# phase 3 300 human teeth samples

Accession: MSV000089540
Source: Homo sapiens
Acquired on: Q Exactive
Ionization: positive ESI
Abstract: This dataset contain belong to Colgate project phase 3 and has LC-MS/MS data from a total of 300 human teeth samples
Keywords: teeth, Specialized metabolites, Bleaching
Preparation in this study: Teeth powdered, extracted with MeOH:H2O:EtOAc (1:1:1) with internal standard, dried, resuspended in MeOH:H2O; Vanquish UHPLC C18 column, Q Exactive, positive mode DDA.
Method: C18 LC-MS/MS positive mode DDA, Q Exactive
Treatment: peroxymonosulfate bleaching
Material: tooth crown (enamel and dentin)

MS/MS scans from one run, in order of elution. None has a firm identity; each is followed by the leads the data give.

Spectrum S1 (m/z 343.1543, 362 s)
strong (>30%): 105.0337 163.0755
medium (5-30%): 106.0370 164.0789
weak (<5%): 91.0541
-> [M+H]+ of C20H22O5; best candidate, uncertain: Di(propylene glycol) dibenzoate, CC(COCC(C)OC(=O)c1ccccc1)OC(=O)c1ccccc1. Class: Benzene and substituted derivatives. Confidence 0.61.
Chance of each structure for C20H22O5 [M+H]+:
  Di(propylene glycol) dibenzoate, CC(COCC(C)OC(=O)c1ccccc1)OC(=O)c1ccccc1 0.61
  2-(2-benzoyloxypropoxy)propyl benzoate, CC(COC(=O)c1ccccc1)OCC(C)OC(=O)c1ccccc1 0.11
  3-(3-benzoyloxypropoxy)propyl benzoate, O=C(OCCCOCCCOC(=O)c1ccccc1)c1ccccc1 0.10
  2-(1-benzoyloxypropan-2-yloxy)propyl benzoate, CC(COC(=O)c1ccccc1)OC(C)COC(=O)c1ccccc1 0.09
  other 0.09

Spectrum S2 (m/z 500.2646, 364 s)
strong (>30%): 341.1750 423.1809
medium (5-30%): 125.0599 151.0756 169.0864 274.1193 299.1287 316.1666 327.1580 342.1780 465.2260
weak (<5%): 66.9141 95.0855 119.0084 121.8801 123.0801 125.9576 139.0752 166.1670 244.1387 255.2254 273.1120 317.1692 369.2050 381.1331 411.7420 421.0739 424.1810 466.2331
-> C28H38NO7+; most likely C28H34O7 as [M+NH4]+. No structure assigned. Confidence 0.85.

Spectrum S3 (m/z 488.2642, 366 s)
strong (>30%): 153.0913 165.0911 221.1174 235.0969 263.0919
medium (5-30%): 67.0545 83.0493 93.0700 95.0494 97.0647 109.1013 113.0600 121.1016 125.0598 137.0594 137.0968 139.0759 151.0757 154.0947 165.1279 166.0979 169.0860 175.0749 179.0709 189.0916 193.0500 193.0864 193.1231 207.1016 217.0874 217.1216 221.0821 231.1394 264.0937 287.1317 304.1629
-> Ion formula probably C27H38NO7+. Confidence 0.51.

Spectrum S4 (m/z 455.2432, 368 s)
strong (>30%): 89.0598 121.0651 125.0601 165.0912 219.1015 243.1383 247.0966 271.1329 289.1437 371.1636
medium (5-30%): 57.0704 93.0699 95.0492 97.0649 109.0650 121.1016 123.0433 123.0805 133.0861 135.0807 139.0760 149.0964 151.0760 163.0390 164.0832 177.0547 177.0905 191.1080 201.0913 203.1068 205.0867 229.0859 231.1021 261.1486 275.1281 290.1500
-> Ion formula probably C27H35O6+. Confidence 0.82.

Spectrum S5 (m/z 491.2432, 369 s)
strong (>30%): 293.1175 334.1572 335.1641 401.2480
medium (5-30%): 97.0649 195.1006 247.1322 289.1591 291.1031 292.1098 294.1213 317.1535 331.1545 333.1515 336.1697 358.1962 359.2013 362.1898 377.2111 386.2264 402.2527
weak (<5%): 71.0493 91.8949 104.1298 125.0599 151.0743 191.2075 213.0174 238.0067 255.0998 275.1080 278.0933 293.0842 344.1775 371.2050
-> Ion formula probably C30H35O6+. Confidence 0.64.

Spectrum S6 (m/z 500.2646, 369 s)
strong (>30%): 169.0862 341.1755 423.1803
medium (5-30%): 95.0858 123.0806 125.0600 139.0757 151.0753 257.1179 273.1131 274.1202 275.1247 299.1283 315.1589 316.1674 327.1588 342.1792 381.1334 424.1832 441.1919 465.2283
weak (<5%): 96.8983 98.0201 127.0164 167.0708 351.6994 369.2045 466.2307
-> Neutral losses: H2O + NH3 to 465.2283. C28H38NO7+; most likely C28H34O7 as [M+NH4]+. No structure assigned. Confidence 0.85.

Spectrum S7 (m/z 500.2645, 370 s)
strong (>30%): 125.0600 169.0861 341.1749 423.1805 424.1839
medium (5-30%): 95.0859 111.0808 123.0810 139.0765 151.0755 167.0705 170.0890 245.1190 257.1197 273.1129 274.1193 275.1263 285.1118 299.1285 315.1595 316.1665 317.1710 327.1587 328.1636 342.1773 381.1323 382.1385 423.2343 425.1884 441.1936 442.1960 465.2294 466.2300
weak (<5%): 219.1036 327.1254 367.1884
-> C28H38NO7+; most likely C28H34O7 as [M+NH4]+. No structure assigned. Confidence 0.82.

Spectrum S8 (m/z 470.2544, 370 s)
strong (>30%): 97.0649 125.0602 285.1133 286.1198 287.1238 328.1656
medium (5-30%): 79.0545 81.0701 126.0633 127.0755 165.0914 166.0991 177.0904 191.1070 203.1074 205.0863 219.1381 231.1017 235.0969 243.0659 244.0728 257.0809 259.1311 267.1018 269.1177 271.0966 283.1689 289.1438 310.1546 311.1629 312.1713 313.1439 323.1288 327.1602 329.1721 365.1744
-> C27H36NO6+; most likely C27H32O6 as [M+NH4]+. No structure assigned. Confidence 0.87.

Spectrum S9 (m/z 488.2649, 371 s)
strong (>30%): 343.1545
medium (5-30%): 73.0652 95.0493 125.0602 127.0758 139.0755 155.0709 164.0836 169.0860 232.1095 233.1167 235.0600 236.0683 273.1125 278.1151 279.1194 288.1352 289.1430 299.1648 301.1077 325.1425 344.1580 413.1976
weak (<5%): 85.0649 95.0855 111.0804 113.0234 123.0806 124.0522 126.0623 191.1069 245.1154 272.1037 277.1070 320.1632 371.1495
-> Ion formula probably C27H38NO7+. Confidence 0.59.

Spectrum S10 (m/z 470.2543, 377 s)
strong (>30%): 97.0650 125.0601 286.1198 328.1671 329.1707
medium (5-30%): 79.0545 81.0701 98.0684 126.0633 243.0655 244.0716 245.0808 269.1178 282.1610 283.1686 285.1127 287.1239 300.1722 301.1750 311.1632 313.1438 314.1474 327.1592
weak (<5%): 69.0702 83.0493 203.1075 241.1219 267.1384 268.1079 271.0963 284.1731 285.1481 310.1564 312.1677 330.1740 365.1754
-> C27H36NO6+; most likely C27H32O6 as [M+NH4]+. No structure assigned. Confidence 0.90.

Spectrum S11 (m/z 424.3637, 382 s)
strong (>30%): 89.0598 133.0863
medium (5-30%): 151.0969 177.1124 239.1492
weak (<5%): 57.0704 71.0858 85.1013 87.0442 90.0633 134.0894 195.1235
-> Likely Laureth-5, CCCCCCCCCCCCOCCOCCOCCOCCOCCO or a close isomer (C22H46O6, [M+NH4]+). Confidence 0.79.
Chance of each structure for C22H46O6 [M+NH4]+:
  Laureth-5, CCCCCCCCCCCCOCCOCCOCCOCCOCCO 0.79
  other 0.21

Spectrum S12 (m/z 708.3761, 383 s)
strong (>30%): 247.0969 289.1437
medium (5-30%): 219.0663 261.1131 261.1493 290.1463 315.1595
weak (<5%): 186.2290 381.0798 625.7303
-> Candidate ion formulas, none certain: C40H54NO10+ (82% of fragment height).

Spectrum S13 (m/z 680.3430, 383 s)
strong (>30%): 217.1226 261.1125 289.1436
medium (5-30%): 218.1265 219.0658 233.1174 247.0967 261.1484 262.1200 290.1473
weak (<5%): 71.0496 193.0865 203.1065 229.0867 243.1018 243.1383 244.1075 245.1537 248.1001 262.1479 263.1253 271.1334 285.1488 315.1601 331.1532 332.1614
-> Ion formula probably C38H50NO10+. This scan alone may not settle the call. Confidence 0.74.

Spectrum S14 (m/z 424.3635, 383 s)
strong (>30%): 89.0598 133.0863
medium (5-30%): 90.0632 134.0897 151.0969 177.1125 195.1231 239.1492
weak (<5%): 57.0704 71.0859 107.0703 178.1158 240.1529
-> Likely Laureth-5, CCCCCCCCCCCCOCCOCCOCCOCCOCCO or a close isomer (C22H46O6, [M+NH4]+). Class: Organooxygen compounds. Confidence 0.78.
Chance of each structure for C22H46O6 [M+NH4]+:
  Laureth-5, CCCCCCCCCCCCOCCOCCOCCOCCOCCO 0.49
  CCCCCCCCCCC(C)OCCOCCOCCOCCOCCO 0.17
  CCCCCCCCCC(CC)OCCOCCOCCOCCOCCO 0.09
  CCCCCCCC(CCCC)OCCOCCOCCOCCOCCO 0.04
  other 0.21

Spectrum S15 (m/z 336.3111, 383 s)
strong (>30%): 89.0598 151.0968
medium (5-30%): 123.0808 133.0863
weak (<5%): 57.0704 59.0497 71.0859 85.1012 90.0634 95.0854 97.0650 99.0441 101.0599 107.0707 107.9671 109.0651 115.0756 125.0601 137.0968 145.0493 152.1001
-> Likely Triethylene Glycol Monododecyl Ether, CCCCCCCCCCCCOCCOCCOCCO or a close isomer (C18H38O4, [M+NH4]+). Confidence 0.77.
Chance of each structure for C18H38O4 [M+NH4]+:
  Triethylene Glycol Monododecyl Ether, CCCCCCCCCCCCOCCOCCOCCO 0.77
  2-[2-(2-dodecan-2-yloxyethoxy)ethoxy]ethanol, CCCCCCCCCCC(C)OCCOCCOCCO 0.05
  2-[2-(2-dodecan-3-yloxyethoxy)ethoxy]ethanol, CCCCCCCCCC(CC)OCCOCCOCCO 0.04
  other 0.14

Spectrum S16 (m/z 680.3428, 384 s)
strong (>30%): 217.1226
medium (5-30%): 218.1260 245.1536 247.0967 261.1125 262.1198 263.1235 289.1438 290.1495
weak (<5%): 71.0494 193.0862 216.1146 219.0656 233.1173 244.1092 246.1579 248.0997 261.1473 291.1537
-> Ion formula probably C38H50NO10+. This scan alone may not settle the call. Confidence 0.74.
